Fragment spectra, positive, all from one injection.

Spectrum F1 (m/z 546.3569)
184.0732 100 C5H15NO4P+
275.1556 19
125.0028 11
207.9966 10
339.2841 9
508.2065 9
295.0650 9
171.9650 8 CH3NO7P+
401.8179 8
133.0971 7
365.0000 7
234.0394 7
302.0198 6
349.1199 6
126.0049 6
349.1674 6
149.0161 6
426.2167 6
492.1022 6
446.9971 6
480.0044 6
258.1101 5 C8H21NO6P+
Tentative composition C28H53NO7P+. Class: Glycerophospholipids. RT = 388 s

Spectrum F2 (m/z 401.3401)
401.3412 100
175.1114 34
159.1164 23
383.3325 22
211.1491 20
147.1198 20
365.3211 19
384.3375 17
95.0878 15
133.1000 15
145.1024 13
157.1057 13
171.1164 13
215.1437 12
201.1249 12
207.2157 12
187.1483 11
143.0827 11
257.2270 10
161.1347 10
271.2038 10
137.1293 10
Composition C27H45O2+; not identified further. RT = 536 s

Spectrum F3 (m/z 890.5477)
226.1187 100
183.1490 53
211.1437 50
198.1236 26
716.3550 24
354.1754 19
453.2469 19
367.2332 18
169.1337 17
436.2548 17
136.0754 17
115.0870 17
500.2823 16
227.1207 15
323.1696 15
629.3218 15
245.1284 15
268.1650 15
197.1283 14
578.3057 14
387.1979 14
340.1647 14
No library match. Formula: undetermined. Low-mass fragments fit 115.0870 C5H11N2O+. RT = 300 s

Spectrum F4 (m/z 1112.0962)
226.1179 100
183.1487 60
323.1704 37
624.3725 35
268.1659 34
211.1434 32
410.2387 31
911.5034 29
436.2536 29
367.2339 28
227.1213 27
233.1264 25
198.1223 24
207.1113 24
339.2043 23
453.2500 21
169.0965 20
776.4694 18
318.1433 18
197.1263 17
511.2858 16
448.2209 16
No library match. Formula: undetermined. RT = 319 s

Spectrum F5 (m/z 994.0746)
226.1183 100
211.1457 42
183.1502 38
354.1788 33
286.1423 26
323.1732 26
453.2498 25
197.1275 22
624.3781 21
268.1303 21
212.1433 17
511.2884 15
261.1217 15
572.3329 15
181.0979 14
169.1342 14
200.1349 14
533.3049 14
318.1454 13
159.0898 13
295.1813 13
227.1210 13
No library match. Formula: undetermined. Low-mass fragments fit 169.1342 C9H17N2O+. RT = 317 s

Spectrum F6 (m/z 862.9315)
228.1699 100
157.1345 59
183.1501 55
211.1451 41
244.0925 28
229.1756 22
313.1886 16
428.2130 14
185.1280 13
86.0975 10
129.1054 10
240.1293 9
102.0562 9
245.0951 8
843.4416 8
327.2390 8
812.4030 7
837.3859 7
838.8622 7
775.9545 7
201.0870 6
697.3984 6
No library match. Formula: undetermined. Low-mass fragments fit 157.1345 C8H17N2O+. RT = 223 s

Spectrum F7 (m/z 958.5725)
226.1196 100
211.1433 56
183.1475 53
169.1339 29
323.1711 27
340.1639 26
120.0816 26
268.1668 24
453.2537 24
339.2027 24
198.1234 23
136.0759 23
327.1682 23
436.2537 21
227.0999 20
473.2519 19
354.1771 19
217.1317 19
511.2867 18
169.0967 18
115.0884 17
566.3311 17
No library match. Formula: undetermined. Low-mass fragments fit 169.1339 C9H17N2O+, 136.0759 C8H10NO+, 120.0816 C8H10N+. RT = 309 s

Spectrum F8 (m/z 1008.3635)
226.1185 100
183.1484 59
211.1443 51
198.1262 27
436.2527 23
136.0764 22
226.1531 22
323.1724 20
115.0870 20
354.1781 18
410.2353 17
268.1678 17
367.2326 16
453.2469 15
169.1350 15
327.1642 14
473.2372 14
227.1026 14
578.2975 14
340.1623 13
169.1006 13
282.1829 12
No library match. Formula: undetermined. Low-mass fragments fit 169.1006 C13H13+, 136.0764 C8H10NO+, 115.0870 C5H11N2O+. RT = 302 s

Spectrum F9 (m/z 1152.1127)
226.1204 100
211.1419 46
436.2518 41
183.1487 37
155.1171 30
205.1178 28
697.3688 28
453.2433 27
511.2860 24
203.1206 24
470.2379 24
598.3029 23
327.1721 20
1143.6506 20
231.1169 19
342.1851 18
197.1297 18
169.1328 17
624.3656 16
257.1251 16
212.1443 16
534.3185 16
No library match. Formula: undetermined. RT = 312 s

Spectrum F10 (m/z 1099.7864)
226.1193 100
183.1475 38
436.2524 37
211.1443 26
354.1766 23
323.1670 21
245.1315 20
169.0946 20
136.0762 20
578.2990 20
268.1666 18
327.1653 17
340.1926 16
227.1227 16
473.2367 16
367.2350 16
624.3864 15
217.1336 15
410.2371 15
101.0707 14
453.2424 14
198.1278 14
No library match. Formula: undetermined. Low-mass fragments fit 136.0762 C8H10NO+, 101.0707 C4H9N2O+. RT = 304 s

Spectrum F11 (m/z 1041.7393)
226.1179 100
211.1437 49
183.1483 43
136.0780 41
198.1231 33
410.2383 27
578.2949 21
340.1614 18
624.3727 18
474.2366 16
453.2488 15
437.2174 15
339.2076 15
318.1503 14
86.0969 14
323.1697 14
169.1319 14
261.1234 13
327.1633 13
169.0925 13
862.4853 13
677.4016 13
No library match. Formula: undetermined. Low-mass fragments fit 86.0969 C5H12N+. RT = 311 s

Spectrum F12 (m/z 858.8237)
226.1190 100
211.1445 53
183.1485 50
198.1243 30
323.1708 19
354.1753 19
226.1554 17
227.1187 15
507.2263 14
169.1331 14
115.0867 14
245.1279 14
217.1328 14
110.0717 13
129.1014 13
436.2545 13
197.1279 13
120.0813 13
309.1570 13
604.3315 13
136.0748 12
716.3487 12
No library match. Formula: undetermined. Low-mass fragments fit 120.0813 C8H10N+, 115.0867 C5H11N2O+. RT = 302 s

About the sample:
Species: Homo sapiens
Mass spectrometer: maXis
Clinical group: healthy
Method: positive ESI, C18 RP-UPLC, maXis Impact, 10 uL injection
Extract: methanol-water (4:1)
Material: breast milk
Accession: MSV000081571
